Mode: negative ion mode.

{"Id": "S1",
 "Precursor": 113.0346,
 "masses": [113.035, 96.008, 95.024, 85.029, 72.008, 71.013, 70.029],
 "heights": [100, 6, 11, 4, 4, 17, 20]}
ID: Mass differences fit NH3 to 96.008, H2O to 95.024, HNCO to 70.029. Likely formula C4H6N2O2 ([M-H]-, ion C4H5N2O2-). It comes off at 0.5 min. Energy setting: 40.

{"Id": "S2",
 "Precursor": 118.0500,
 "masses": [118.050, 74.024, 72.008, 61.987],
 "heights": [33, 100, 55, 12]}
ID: Mass differences fit C2H6O to 72.008, C4H8 to 61.987. It comes off at 0.5 min. Energy setting: 40.

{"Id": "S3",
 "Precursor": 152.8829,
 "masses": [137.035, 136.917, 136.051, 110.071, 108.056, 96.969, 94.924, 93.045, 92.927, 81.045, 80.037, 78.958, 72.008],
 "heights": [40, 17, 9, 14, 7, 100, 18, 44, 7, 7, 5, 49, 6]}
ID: No annotation. It comes off at 0.5 min. Energy setting: 40.

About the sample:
Source: Homo sapiens
Acquired on: Thermo Q Exactive HF-X Orbitrap
Preparation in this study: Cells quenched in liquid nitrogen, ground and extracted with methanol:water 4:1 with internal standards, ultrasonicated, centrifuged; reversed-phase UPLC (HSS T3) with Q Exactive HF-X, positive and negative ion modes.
Sample metadata: strain: SNU-668 Erastin-resistant; method: negative ion mode; material: gastric cancer cells; genotype: non-targeting control shRNA; treatment: Control
Data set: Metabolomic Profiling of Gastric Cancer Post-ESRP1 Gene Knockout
